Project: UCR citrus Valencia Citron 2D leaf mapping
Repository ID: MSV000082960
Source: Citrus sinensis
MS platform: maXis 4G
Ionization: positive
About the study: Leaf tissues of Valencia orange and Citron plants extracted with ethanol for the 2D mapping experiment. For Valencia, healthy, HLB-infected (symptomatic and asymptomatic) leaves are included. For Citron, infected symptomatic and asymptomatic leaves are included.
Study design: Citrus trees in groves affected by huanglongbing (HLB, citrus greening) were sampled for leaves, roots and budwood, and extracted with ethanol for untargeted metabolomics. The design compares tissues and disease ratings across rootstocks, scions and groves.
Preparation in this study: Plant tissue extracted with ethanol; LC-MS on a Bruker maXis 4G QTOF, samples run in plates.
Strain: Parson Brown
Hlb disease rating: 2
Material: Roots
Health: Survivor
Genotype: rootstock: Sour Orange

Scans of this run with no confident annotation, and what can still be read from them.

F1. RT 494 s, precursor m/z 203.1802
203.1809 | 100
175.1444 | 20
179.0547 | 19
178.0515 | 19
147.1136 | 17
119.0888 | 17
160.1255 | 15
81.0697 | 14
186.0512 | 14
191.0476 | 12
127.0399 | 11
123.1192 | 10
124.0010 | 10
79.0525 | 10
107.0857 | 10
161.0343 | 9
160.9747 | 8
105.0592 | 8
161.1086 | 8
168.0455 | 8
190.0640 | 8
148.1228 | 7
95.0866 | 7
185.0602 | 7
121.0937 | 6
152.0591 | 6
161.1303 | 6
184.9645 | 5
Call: Tentative composition C15H23+. Some main peaks are unassigned, so the spectrum may be mixed.

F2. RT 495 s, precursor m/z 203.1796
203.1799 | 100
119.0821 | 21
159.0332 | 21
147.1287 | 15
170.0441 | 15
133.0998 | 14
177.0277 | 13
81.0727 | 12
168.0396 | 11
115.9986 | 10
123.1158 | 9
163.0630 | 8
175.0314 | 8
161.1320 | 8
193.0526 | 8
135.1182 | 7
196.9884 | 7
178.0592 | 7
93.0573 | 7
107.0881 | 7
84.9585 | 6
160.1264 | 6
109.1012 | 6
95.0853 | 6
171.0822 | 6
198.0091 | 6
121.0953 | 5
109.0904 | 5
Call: Ion formula C15H23+; adduct and structure open. A better scan would help confirm this. Some main peaks are unassigned, so the spectrum may be mixed.

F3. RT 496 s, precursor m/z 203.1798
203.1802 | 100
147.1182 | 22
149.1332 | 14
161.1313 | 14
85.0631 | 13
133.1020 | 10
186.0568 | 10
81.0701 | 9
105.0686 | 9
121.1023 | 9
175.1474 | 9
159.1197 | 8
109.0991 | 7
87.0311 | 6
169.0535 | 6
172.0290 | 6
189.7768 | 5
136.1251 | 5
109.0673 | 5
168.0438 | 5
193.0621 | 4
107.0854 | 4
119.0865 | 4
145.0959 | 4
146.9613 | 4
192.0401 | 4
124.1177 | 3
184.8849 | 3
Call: Ion formula C15H23+; adduct and structure open.

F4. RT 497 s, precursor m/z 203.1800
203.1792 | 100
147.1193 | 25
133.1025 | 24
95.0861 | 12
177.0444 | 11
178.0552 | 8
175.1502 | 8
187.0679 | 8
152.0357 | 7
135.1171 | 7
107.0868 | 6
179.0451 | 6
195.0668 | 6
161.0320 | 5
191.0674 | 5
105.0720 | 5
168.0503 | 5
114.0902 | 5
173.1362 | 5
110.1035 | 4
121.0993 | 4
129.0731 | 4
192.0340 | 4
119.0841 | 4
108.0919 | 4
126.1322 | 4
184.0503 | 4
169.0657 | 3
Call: Ion formula C15H23+; adduct and structure open.

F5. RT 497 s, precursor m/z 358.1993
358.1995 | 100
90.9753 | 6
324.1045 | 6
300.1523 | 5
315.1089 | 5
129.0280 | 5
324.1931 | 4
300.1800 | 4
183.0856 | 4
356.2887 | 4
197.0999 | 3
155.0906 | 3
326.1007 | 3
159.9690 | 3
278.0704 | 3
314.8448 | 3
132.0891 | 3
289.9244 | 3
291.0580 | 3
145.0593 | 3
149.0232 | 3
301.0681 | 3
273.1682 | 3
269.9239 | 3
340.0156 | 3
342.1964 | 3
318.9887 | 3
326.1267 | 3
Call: Ion formula C19H29NNaO4+; adduct and structure open. Another ion of the same compound would help confirm this.

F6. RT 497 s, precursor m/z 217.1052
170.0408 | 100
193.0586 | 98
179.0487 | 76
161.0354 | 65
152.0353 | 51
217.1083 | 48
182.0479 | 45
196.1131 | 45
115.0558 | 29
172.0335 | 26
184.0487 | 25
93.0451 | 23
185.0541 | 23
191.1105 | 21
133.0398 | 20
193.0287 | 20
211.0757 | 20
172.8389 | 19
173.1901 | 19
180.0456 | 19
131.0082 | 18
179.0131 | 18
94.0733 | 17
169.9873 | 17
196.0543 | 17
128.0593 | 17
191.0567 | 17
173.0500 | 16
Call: Small ions: 93.0451 C5H5N2+.

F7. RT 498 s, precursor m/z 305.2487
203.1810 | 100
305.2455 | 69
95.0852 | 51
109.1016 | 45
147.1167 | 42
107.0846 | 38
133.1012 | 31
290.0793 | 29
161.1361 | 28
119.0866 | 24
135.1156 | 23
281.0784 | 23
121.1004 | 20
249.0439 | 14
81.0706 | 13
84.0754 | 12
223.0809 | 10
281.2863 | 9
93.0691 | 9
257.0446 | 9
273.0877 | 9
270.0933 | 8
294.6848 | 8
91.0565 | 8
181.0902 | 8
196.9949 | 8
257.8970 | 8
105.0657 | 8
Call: Small ions: 147.1167 C11H15+, 133.1012 C10H13+, 109.1016 C8H13+, 105.0657 C3H9N2O2+, 95.0852 C7H11+.

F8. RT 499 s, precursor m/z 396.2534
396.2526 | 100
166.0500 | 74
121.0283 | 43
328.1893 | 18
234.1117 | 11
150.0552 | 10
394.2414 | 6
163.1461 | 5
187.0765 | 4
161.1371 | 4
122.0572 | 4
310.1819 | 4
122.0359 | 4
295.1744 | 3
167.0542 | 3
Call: Tentative composition C25H34NO3+. Estimated probability 0.89.
Fragment ions: 121.0283 C7H5O2+; 150.0552 C8H8NO2+; 166.0500 C8H8NO3+; 187.0765 C12H11O2+; 396.2526 C25H34NO3+ (precursor)

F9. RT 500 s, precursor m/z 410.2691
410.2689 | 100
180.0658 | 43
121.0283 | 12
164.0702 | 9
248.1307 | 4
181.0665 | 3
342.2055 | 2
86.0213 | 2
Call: Formula candidates: C26H36NO3+ 0.73. The first would be C26H35NO3 as [M+H]+. Under C26H36NO3+: fragment formulas: 342.2055 C21H28NO3+, 180.0658 C9H10NO3+, 164.0702 C9H10NO2+, 121.0283 C7H5O2+.

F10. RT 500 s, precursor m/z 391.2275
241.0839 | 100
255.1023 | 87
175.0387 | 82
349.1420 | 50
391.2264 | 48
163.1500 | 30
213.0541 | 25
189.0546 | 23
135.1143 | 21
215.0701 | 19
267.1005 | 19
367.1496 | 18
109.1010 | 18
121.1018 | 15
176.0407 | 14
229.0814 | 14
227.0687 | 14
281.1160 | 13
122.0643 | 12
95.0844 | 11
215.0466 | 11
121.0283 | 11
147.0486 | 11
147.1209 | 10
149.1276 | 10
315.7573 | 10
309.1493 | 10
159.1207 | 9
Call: Tentative composition C26H31O3+. A better scan would help confirm this.

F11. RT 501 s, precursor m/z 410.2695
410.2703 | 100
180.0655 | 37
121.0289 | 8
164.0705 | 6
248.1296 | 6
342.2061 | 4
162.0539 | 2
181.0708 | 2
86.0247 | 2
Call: Formula candidates: C26H36NO3+ 0.78. The first would be C26H35NO3 as [M+H]+. Under C26H36NO3+: peaks explained: 342.2061 C21H28NO3+, 180.0655 C9H10NO3+, 164.0705 C9H10NO2+, 121.0289 C7H5O2+, 86.0247 C3H4NO2+. Precursor loses C5H8 to 342.2061.

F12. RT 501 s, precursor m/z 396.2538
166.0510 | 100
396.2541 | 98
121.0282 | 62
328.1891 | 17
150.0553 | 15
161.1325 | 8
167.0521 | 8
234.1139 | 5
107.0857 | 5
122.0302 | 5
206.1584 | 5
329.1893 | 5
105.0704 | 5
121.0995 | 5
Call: Likely formula C25H33NO3 ([M+H]+, ion C25H34NO3+). A better scan would help confirm this. Estimated probability 0.76.
Fragment ions: 105.0704 C8H9+; 107.0857 C8H11+; 121.0282 C7H5O2+; 150.0553 C8H8NO2+; 161.1325 C12H17+; 166.0510 C8H8NO3+; 329.1893 C24H25O+ (CH9NO2 lost)

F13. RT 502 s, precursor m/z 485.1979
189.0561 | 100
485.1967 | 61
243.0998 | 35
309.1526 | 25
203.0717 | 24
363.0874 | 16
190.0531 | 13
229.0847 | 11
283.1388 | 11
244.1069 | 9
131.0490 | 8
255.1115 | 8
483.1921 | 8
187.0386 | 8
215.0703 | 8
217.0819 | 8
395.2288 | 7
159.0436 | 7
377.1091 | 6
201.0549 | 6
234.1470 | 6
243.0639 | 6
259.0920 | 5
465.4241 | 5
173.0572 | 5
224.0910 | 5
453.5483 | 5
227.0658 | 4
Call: Ion formula C30H29O6+; adduct and structure open. A better scan would help confirm this.

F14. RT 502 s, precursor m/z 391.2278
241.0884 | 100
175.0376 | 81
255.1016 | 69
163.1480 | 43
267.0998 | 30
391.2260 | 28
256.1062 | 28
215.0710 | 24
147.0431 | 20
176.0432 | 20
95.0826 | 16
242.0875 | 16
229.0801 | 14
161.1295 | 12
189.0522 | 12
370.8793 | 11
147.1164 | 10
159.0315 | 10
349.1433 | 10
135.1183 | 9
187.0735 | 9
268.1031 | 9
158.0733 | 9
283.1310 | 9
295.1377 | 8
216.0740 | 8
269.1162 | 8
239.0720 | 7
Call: Tentative composition C26H31O3+. A better scan would help confirm this.

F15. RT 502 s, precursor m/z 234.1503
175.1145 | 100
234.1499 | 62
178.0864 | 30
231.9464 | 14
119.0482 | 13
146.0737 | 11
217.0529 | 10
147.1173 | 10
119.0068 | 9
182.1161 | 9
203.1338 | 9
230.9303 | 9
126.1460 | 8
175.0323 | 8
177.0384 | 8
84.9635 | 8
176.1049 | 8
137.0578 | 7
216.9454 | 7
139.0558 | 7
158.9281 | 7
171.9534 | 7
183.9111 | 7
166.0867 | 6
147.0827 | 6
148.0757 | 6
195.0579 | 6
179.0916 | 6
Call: Tentative composition C14H20NO2+. A better scan would help confirm this.

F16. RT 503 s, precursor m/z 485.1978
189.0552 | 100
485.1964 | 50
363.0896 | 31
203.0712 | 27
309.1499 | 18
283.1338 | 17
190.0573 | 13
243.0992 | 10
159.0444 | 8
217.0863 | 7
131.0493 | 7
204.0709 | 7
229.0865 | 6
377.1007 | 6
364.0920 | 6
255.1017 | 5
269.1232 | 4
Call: Likely formula C30H28O6 ([M+H]+, ion C30H29O6+). Class: Coumarins and derivatives. Estimated probability 0.88.
Fragment ions: 131.0493 C9H7O+; 159.0444 C10H7O2+; 189.0552 C11H9O3+; 203.0712 C12H11O3+; 217.0863 C13H13O3+; 229.0865 C14H13O3+; 255.1017 C16H15O3+; 283.1338 C18H19O3+; 309.1499 C20H21O3+; 485.1964 C30H29O6+ (precursor)

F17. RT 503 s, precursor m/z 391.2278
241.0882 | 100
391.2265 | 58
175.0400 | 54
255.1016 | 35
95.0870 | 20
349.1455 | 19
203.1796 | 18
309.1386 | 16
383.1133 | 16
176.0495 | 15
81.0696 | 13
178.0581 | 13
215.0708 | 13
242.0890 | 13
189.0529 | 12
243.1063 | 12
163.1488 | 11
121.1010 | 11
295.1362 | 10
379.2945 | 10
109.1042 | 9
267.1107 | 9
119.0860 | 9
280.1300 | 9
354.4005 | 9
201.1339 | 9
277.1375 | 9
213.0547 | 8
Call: Tentative composition C26H31O3+. A better scan would help confirm this.

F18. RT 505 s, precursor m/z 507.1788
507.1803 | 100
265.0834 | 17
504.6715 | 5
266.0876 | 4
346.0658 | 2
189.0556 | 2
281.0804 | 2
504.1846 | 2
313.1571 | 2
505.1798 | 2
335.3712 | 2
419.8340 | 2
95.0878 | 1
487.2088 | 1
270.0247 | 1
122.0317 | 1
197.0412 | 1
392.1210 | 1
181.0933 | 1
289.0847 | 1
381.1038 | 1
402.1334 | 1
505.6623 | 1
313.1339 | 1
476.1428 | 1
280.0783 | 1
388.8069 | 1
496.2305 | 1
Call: Tentative composition C30H28NaO6+. Estimated probability 0.60.
Fragment ions: 189.0556 C11H9O3+; 265.0834 C15H14NaO3+; 281.0804 C17H13O4+; 289.0847 C17H14NaO3+; 313.1571 C21H22NaO+; 507.1803 C30H28NaO6+ (precursor)

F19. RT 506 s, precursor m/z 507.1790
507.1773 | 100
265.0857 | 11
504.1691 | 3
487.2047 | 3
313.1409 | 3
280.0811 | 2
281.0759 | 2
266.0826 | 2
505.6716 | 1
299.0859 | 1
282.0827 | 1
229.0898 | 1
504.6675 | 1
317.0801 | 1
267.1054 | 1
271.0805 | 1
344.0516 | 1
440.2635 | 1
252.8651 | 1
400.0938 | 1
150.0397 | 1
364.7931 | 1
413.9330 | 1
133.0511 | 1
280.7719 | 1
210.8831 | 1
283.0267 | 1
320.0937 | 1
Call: Tentative composition C30H28NaO6+. A better scan would help confirm this.
